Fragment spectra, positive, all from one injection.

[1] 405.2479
strong (>30%): 97.1010 [C7H13+] 107.0854 [C8H11+] 125.0958 [C8H13O+] 189.1117 [C9H17O4+] 227.1272 [C12H19O4+] 245.1375 [C12H21O5+] 387.2377 [C20H35O7+ (loss of H2O)]
medium (5-30%): 79.0542 [C6H7+] 81.0699 [C6H9+] 83.0491 [C5H7O+] 83.0855 [C6H11+] 91.0540 [C7H7+] 93.0698 [C7H9+] 95.0852 [C7H11+] 97.0650 [C6H9O+] 109.0648 [C7H9O+] 121.0646 [C8H9O+] 121.1009 [C9H13+] 123.0801 [C8H11O+] 135.0805 [C9H11O+] 137.0596 [C8H9O2+] 143.1063 [C8H15O2+] 147.0439 [C9H7O2+] 153.0910 [C9H13O2+] 171.1018 [C9H15O3+] 179.0693 [C10H11O3+] 217.1426 [C11H21O4+] 369.2292
Result: Best ion formula, uncertain: C20H37O8+. Retention time: 4.2 min.

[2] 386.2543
strong (>30%): 99.0438 [C5H7O2+] 125.0959 [C8H13O+] 209.1174 [C12H17O3+] 333.2054 [C20H29O4+ (loss of 2 H2O + NH3)] 351.2161 [C20H31O5+ (loss of H2O + NH3)]
medium (5-30%): 85.0646 [C5H9O+] 95.0854 [C7H11+] 99.0802 [C6H11O+] 101.0594 [C5H9O2+] 107.0855 [C8H11+] 111.0803 [C7H11O+] 121.1008 [C9H13+] 123.0800 [C8H11O+] 135.0800 [C9H11O+] 145.1006 [C11H13+] 149.0957 [C10H13O+] 165.0909 [C10H13O2+] 167.1059 [C10H15O2+] 171.1164 [C13H15+] 183.1015 [C10H15O3+] 189.1266 [C13H17O+] 195.1008 [C11H15O3+] 223.1324 [C13H19O3+] 275.1642 [C17H23O3+] 293.1744 [C17H25O4+ (loss of C3H11NO2)] 297.1843 [C20H25O2+ (loss of H11NO4)] 315.1940 [C20H27O3+ (loss of H9NO3)] 386.2557 [precursor]
Result: Best ion formula, uncertain: C20H36NO6+. Retention time: 4.0 min.

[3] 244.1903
strong (>30%): 123.0801 [C8H11O+] 124.0836 151.0751 152.0785 163.1480 [C12H19+ (loss of CH7NO3)] 180.1744 [C12H22N+ (loss of CH2O2 + H2O)] 226.1799 [C13H24NO2+ (loss of H2O)]
medium (5-30%): 79.0543 [C6H7+] 81.0698 [C6H9+] 83.0855 [C6H11+] 93.0697 [C7H9+] 95.0853 [C7H11+] 96.0885 97.0645 [C6H9O+] 97.1011 [C7H13+] 105.0696 [C8H9+] 106.0729 107.0855 [C8H11+] 109.1008 [C8H13+] 111.0800 [C7H11O+] 116.0705 [C5H10NO2+] 121.1010 [C9H13+] 131.0848 [C10H11+] 134.0678 181.1593 [C12H21O+ (loss of CH5NO2)] 183.1732 [C12H23O+ (loss of CH3NO2)] 198.1860 208.1693 [C13H22NO+ (loss of 2 H2O)]
Result: C13H26NO3+; most likely C13H25NO3 as [M+H]+. No structure assigned. Retention time: 4.1 min.

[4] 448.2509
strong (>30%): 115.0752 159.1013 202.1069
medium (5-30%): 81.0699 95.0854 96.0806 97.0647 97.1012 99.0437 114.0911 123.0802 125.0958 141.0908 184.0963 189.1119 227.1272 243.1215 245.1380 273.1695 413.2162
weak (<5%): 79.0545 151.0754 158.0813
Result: Fragments with one fitting formula: 159.1013 C8H15O3+, 141.0908 C8H13O2+, 125.0958 C8H13O+, 123.0802 C8H11O+, 115.0752 C6H11O2+, 114.0911 C6H12NO+, 99.0437 C5H7O2+, 97.1012 C7H13+, 97.0647 C6H9O+, 96.0806 C6H10N+, 95.0854 C7H11+, 81.0699 C6H9+. Formula: undetermined. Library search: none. Retention time: 4.1 min.

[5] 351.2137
strong (>30%): 99.0439 [C5H7O2+] 101.0595 [C5H9O2+] 125.0959 [C8H13O+] 209.1167 [C12H17O3+] 333.2052 351.2139 [precursor]
medium (5-30%): 93.0698 [C7H9+] 107.0853 [C8H11+] 109.0647 [C7H9O+] 111.0802 [C7H11O+] 121.1010 [C9H13+] 123.0800 [C8H11O+] 125.0595 [C7H9O2+] 135.0801 [C9H11O+] 139.0751 [C8H11O2+] 145.1010 [C11H13+] 147.1165 [C11H15+] 149.0959 [C10H13O+] 163.1113 [C11H15O+] 165.0907 [C10H13O2+] 167.1064 [C10H15O2+] 183.1013 [C10H15O3+] 189.1270 [C13H17O+] 195.1011 [C11H15O3+] 205.1221 223.1326 [C13H19O3+] 293.1740 315.1947
Result: Best ion formula, uncertain: C18H32NaO5+. This spectrum alone may not be enough to confirm it. Retention time: 4.1 min.

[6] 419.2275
strong (>30%): 101.0595 [C5H9O2+] 111.0439 [C6H7O2+] 129.0543 [C6H9O3+] 147.0649 [C6H11O4+] 201.1116 [C10H17O4+]
medium (5-30%): 83.0490 [C5H7O+] 125.0958 [C8H13O+] 183.1012 [C10H15O3+] 213.1116 [C11H17O4+] 227.1273 [C12H19O4+] 401.2189
weak (<5%): 83.0854 [C6H11+] 175.0962 [C8H15O4+] 329.1598 [C16H25O7+ (loss of C4H10O2)]
Result: [M+H]+ of C20H34O9; best candidate, uncertain: (AA-BD)2 linear, O=C(O)CCCCC(=O)OCCCCOC(=O)CCCCC(=O)OCCCCO. Likely class: Hydroxy acids and derivatives. Retention time: 4.1 min.
Possible structures for C20H34O9 [M+H]+ (probability): (AA-BD)2 linear, O=C(O)CCCCC(=O)OCCCCOC(=O)CCCCC(=O)OCCCCO, p=60%; not listed, p=40%

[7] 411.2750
strong (>30%): 85.0647 [C5H9O+] 107.0853 [C8H11+] 125.0958 [C8H13O+]
medium (5-30%): 81.0698 [C6H9+] 93.0697 [C7H9+] 95.0491 [C6H7O+] 95.0851 [C7H11+] 97.0647 [C6H9O+] 97.1010 [C7H13+] 99.0439 [C5H7O2+] 105.0697 [C8H9+] 109.0647 [C7H9O+] 109.1011 [C8H13+] 119.0852 [C9H11+] 121.1011 [C9H13+] 123.0801 [C8H11O+] 127.1119 [C8H15O+] 133.1006 [C10H13+] 135.0802 [C9H11O+] 143.1063 [C8H15O2+] 145.1011 [C11H13+] 149.0956 [C10H13O+] 151.1120 [C10H15O+] 153.0910 [C9H13O2+] 175.1112 [C12H15O+] 189.1269 [C13H17O+] 193.1218 [C12H17O2+] 211.1314
Result: Best ion formula, uncertain: C23H39O6+. This ion alone may not settle the call. Retention time: 4.0 min.

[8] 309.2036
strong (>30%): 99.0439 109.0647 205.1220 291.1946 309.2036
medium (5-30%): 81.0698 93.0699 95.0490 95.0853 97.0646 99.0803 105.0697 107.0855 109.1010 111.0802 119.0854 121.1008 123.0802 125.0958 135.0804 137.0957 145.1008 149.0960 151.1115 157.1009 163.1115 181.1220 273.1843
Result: Fragments with one fitting formula: 125.0958 C8H13O+, 111.0802 C7H11O+, 109.1010 C8H13+, 109.0647 C7H9O+, 107.0855 C8H11+, 105.0697 C8H9+, 99.0803 C6H11O+, 99.0439 C5H7O2+, 97.0646 C6H9O+, 95.0853 C7H11+, 95.0490 C6H7O+, 93.0699 C7H9+, 81.0698 C6H9+. Formula: undetermined. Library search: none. Retention time: 4.0 min.

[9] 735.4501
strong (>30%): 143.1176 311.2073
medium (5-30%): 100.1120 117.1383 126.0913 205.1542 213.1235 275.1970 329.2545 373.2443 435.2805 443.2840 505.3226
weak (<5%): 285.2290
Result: Fragments with one fitting formula: 143.1176 C7H15N2O+, 126.0913 C7H12NO+, 117.1383 C6H17N2+, 100.1120 C6H14N+. Formula: undetermined. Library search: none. Retention time: 4.2 min.

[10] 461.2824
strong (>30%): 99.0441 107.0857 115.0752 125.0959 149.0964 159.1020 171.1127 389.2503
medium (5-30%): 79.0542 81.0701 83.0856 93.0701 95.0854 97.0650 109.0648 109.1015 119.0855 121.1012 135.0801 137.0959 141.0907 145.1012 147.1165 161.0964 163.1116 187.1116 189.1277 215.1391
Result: Fragments with one fitting formula: 171.1127 C8H15N2O2+, 163.1116 C11H15O+, 149.0964 C10H13O+, 147.1165 C11H15+, 145.1012 C11H13+, 141.0907 C8H13O2+, 137.0959 C9H13O+, 135.0801 C9H11O+, 125.0959 C8H13O+, 121.1012 C9H13+, 119.0855 C9H11+, 115.0752 C6H11O2+, 109.1015 C8H13+, 109.0648 C7H9O+, 107.0857 C8H11+, 99.0441 C5H7O2+, 97.0650 C6H9O+, 95.0854 C7H11+, 93.0701 C7H9+, 83.0856 C6H11+, 81.0701 C6H9+, 79.0542 C6H7+. Ranked ion formulas (unconfirmed): C26H41N2O3S+, score 0.48. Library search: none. Retention time: 4.1 min.

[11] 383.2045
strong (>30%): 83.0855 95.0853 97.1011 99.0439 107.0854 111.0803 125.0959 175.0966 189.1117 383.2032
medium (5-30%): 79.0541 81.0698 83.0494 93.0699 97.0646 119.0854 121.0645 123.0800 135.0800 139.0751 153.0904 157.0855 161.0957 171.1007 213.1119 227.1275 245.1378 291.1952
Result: Ranked ion formulas (unconfirmed): C20H31O7+, score 0.82. Assuming C20H31O7+: fragments: 291.1952 C18H27O3+, 245.1378 C12H21O5+, 227.1275 C12H19O4+, 213.1119 C11H17O4+, 189.1117 C9H17O4+, 175.0966 C8H15O4+, 171.1007 C9H15O3+, 161.0957 C11H13O+, 157.0855 C8H13O3+, 153.0904 C9H13O2+, 139.0751 C8H11O2+, 135.0800 C9H11O+, 125.0959 C8H13O+, 123.0800 C8H11O+, 121.0645 C8H9O+, 119.0854 C9H11+, 111.0803 C7H11O+, 107.0854 C8H11+, 99.0439 C5H7O2+, 97.1011 C7H13+, 97.0646 C6H9O+, 95.0853 C7H11+, 93.0699 C7H9+, 83.0855 C6H11+, 83.0494 C5H7O+, 81.0698 C6H9+, 79.0541 C6H7+. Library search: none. Retention time: 4.1 min.

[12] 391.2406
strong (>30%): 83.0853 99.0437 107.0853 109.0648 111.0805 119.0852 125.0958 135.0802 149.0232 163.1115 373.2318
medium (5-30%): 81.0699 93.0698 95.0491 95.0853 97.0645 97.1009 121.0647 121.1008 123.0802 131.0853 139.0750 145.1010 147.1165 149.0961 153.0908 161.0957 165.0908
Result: Fragments with one fitting formula: 163.1115 C11H15O+, 149.0961 C10H13O+, 147.1165 C11H15+, 145.1010 C11H13+, 135.0802 C9H11O+, 131.0853 C10H11+, 125.0958 C8H13O+, 123.0802 C8H11O+, 121.1008 C9H13+, 121.0647 C8H9O+, 119.0852 C9H11+, 111.0805 C7H11O+, 109.0648 C7H9O+, 107.0853 C8H11+, 99.0437 C5H7O2+, 97.1009 C7H13+, 97.0645 C6H9O+, 95.0853 C7H11+, 95.0491 C6H7O+, 93.0698 C7H9+, 83.0853 C6H11+, 81.0699 C6H9+. Formula: undetermined. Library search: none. Retention time: 3.9 min.

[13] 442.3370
strong (>30%): 117.0908 [C6H13O2+] 175.1326 [C9H19O3+]
medium (5-30%): 115.0751 [C6H11O2+] 233.1742 [C12H25O4+] 425.3087 [C21H45O8+ (loss of NH3)]
weak (<5%): 89.0596 [C4H9O2+] 99.0802 [C6H11O+] 251.1851 [C12H27O5+]
Result: Likely PPG (7), CC(O)COC(C)COC(C)COC(C)COC(C)COC(C)COC(C)CO or a close isomer (C21H44O8, [M+NH4]+). Likely class: Organooxygen compounds. Retention time: 4.0 min.
Possible structures for C21H44O8 [M+NH4]+ (probability): PPG (7), CC(O)COC(C)COC(C)COC(C)COC(C)COC(C)COC(C)CO, p=43%; OCCCOCCCOCCCOCCCOCCCOCCCOCCCO, p=10%; CC(O)COCC(C)OCC(C)OCC(C)OCC(C)OCC(C)OCC(C)O, p=7%; not listed, p=40%

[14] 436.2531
strong (>30%): 101.0595 [C5H9O2+] 111.0438 [C6H7O2+] 129.0543 [C6H9O3+] 147.0649 [C6H11O4+] 201.1116 [C10H17O4+]
medium (5-30%): 83.0490 [C5H7O+] 183.1013 [C10H15O3+] 213.1117 [C11H17O4+] 227.1272 [C12H19O4+] 329.1589 401.2159 [C20H33O8+ (loss of H2O + NH3)]
weak (<5%): 125.0958 [C8H13O+] 189.1116 [C9H17O4+] 231.1231 [C11H19O5+]
Result: Likely (AA-BD)2 linear, O=C(O)CCCCC(=O)OCCCCOC(=O)CCCCC(=O)OCCCCO (C20H34O9, [M+NH4]+). Likely class: Hydroxy acids and derivatives. Retention time: 4.1 min.
Possible structures for C20H34O9 [M+NH4]+ (probability): (AA-BD)2 linear, O=C(O)CCCCC(=O)OCCCCOC(=O)CCCCC(=O)OCCCCO, p=82%; not listed, p=18%

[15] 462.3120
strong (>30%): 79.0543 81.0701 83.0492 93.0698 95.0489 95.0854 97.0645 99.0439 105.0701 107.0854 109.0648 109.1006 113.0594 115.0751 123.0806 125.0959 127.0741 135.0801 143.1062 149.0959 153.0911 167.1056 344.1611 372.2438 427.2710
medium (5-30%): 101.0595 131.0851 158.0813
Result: Fragments with one fitting formula: 158.0813 C7H12NO3+, 153.0911 C9H13O2+, 149.0959 C10H13O+, 143.1062 C8H15O2+, 135.0801 C9H11O+, 131.0851 C10H11+, 125.0959 C8H13O+, 123.0806 C8H11O+, 115.0751 C6H11O2+, 113.0594 C6H9O2+, 109.1006 C8H13+, 109.0648 C7H9O+, 107.0854 C8H11+, 105.0701 C8H9+, 101.0595 C5H9O2+, 99.0439 C5H7O2+, 97.0645 C6H9O+, 95.0854 C7H11+, 95.0489 C6H7O+, 93.0698 C7H9+, 83.0492 C5H7O+, 81.0701 C6H9+, 79.0543 C6H7+. Formula: undetermined. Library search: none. Retention time: 4.0 min.

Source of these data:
Source given for the study: Homo sapiens
Acquired on: Q Exactive
Study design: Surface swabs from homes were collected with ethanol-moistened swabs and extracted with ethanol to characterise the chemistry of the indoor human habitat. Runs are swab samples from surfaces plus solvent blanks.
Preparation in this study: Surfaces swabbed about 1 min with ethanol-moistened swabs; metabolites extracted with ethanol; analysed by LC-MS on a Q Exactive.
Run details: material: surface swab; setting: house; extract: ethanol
Data set: Homechem LCMS data
Keywords: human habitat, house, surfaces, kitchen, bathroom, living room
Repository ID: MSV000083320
